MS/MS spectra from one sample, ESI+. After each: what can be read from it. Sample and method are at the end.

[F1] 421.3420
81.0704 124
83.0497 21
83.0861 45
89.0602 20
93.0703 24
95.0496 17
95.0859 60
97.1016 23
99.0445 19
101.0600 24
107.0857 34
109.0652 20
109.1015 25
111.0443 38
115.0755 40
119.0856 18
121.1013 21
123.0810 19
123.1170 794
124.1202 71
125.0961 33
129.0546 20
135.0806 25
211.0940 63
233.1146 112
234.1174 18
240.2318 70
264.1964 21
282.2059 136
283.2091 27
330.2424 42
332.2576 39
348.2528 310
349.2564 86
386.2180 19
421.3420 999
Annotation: Candidate ion formulas, none certain: C25H45N2O3+ 0.52. Top candidate: [M+H]+ of C25H44N2O3. Under C25H45N2O3+: assigned ions: 348.2528 C21H34NO3+, 282.2059 C16H28NO3+, 123.1170 C9H15+. Retention time: 4.3 min.

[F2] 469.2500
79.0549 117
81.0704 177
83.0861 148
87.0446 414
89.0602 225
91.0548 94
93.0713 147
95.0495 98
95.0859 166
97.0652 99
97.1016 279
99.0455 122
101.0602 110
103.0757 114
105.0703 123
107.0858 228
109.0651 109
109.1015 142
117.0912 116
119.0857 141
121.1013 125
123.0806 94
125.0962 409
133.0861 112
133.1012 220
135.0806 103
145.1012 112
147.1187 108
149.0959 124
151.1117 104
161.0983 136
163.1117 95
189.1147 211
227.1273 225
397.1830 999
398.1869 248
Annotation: Candidate ion formulas, none certain: C18H37N4O10+ 0.18. Low-mass fragments fit 107.0858 C8H11+, 97.1016 C7H13+, 89.0602 C4H9O2+, 87.0446 C4H7O2+, 81.0704 C6H9+. Retention time: 4.3 min.

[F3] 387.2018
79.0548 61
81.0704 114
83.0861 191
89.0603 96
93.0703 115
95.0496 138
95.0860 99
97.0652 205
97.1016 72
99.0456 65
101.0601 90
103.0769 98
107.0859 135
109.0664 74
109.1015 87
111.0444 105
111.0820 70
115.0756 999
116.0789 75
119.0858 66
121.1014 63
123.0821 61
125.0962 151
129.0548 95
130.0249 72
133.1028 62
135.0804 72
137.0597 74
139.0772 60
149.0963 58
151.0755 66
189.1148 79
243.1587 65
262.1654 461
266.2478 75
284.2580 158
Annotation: Low-mass fragments fit 115.0756 C6H11O2+, 107.0859 C8H11+, 97.0652 C6H9O+, 95.0496 C6H7O+, 83.0861 C6H11+. Retention time: 4.2 min.

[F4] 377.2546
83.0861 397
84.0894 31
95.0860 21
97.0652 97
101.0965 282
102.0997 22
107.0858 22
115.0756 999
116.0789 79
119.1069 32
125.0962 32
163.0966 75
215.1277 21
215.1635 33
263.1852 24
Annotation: Candidate ion formulas, none certain: C20H33N4O3+ 0.40. Low-mass fragments fit 163.0966 C7H15O4+, 115.0756 C6H11O2+, 101.0965 C6H13O+, 97.0652 C6H9O+, 83.0861 C6H11+. Retention time: 4.3 min.

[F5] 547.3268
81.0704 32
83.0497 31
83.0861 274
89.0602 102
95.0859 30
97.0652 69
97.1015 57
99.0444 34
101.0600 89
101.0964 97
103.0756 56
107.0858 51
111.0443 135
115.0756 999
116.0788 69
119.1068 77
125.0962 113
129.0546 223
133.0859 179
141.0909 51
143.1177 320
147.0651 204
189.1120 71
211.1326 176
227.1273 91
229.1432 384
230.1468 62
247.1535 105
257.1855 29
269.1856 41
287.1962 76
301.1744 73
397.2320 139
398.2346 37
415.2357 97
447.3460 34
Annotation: Low-mass fragments fit 143.1177 C7H15N2O+, 129.0546 C6H9O3+, 115.0756 C6H11O2+, 111.0443 C6H7O2+, 83.0861 C6H11+. Retention time: 4.3 min.

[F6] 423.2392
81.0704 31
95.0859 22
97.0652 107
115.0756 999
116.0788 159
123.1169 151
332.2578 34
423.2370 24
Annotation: Candidate ion formulas, none certain: C24H31N4O3+ 0.18. Low-mass fragments fit 123.1169 C9H15+, 115.0756 C6H11O2+, 97.0652 C6H9O+. Retention time: 4.2 min.

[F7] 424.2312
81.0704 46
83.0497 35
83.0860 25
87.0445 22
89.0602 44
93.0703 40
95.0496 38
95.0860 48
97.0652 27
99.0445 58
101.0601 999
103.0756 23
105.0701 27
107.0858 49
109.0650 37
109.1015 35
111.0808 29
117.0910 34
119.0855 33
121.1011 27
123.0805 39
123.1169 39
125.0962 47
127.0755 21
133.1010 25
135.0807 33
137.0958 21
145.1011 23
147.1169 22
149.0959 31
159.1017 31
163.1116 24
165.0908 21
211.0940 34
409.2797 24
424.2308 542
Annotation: Candidate ion formulas, none certain: C22H34NO7+ 0.16. Low-mass fragments fit 101.0601 C5H9O2+, 99.0445 C5H7O2+. Retention time: 4.0 min.

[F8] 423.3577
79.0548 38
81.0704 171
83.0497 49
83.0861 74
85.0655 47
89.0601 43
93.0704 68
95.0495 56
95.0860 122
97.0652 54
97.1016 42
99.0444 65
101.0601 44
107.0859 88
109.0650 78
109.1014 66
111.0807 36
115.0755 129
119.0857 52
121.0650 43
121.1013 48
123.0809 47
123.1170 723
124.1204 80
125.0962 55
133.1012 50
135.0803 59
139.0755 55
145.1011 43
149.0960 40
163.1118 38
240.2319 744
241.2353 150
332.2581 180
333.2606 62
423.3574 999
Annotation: Best ion formula, uncertain: C25H47N2O3+. (p = 0.70). Retention time: 4.3 min.

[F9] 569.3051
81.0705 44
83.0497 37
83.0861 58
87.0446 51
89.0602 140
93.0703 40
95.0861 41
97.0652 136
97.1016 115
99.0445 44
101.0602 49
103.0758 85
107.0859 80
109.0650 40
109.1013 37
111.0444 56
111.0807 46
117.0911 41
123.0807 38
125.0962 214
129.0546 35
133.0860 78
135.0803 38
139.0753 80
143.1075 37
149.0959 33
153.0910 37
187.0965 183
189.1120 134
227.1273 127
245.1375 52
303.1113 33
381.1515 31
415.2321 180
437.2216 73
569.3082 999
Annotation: Candidate ion formulas, none certain: C28H45N2O10+ 0.09. Low-mass fragments fit 107.0859 C8H11+, 103.0758 C5H11O2+, 97.1016 C7H13+, 97.0652 C6H9O+, 89.0602 C4H9O2+. Retention time: 4.4 min.

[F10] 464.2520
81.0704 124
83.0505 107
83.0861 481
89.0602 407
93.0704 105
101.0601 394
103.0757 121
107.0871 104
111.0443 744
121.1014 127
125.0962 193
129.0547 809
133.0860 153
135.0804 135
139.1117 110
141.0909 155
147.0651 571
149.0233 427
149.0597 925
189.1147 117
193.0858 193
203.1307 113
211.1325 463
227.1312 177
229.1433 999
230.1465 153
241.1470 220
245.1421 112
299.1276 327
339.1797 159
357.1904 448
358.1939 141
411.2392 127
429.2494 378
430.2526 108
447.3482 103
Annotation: Candidate ion formulas, none certain: C23H40NNaO5P+ 0.09. Low-mass fragments fit 129.0547 C6H9O3+, 111.0443 C6H7O2+, 101.0601 C5H9O2+, 89.0602 C4H9O2+, 83.0861 C6H11+. Retention time: 4.3 min.

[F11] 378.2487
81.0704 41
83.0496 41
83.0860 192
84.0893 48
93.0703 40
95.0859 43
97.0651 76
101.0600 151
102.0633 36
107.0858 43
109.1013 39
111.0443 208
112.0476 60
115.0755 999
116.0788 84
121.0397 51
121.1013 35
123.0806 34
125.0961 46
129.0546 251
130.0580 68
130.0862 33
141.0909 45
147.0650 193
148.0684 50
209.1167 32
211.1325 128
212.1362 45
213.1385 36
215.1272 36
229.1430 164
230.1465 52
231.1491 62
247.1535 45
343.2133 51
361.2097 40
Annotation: Candidate ion formulas, none certain: C18H36NO7+ 0.63. Top candidate: [M+NH4]+ of C18H32O7. Low-mass fragments fit 129.0546 C6H9O3+, 115.0755 C6H11O2+, 111.0443 C6H7O2+, 101.0600 C5H9O2+, 83.0860 C6H11+. Retention time: 3.9 min.

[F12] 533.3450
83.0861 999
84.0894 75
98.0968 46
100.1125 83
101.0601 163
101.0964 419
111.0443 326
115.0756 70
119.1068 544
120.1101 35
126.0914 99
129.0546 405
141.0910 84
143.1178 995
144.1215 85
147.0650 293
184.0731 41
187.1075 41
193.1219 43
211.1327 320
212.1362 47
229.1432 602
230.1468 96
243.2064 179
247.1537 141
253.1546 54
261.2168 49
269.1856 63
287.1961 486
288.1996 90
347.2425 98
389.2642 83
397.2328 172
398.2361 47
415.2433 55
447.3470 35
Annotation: Candidate ion formulas, none certain: C26H49N2O9+ 0.12. Low-mass fragments fit 143.1178 C7H15N2O+, 129.0546 C6H9O3+, 119.1068 C6H15O2+, 101.0964 C6H13O+, 83.0861 C6H11+. Retention time: 4.4 min.

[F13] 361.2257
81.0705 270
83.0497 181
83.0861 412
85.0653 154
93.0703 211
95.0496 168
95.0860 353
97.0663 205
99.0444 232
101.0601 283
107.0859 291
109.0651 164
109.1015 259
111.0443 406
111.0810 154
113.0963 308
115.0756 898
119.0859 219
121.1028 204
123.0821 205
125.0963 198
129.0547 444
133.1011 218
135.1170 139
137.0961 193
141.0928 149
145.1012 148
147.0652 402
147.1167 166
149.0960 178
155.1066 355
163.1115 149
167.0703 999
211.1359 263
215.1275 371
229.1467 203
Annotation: Low-mass fragments fit 155.1066 C9H15O2+, 129.0547 C6H9O3+, 115.0756 C6H11O2+, 111.0443 C6H7O2+, 83.0861 C6H11+. Retention time: 4.0 min.

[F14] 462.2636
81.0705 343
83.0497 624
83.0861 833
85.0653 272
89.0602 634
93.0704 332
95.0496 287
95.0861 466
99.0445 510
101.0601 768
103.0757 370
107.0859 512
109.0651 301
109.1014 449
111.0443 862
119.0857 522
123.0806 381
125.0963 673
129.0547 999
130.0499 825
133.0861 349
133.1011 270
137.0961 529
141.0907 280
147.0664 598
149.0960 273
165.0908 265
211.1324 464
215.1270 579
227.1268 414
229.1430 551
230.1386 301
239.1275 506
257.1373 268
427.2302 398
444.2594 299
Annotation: Low-mass fragments fit 130.0499 C5H8NO3+, 129.0547 C6H9O3+, 111.0443 C6H7O2+, 101.0601 C5H9O2+, 83.0861 C6H11+. Retention time: 4.1 min.

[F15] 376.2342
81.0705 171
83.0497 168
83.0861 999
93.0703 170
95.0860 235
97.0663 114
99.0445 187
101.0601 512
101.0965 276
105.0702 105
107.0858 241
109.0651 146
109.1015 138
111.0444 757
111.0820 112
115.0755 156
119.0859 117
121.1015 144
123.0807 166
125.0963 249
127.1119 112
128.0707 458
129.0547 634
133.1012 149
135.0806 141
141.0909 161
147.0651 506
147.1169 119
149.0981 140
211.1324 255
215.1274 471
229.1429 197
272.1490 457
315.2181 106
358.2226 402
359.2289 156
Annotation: Best ion formula, uncertain: C18H34NO7+. (p = 0.65). Retention time: 4.1 min.

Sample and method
Listed for the study as a whole: Homo sapiens, environmental samples
MS platform: Orbitrap (Q-Exactive)
Study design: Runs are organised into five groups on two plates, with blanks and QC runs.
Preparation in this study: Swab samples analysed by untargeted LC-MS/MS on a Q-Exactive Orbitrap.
This injection: material: swab
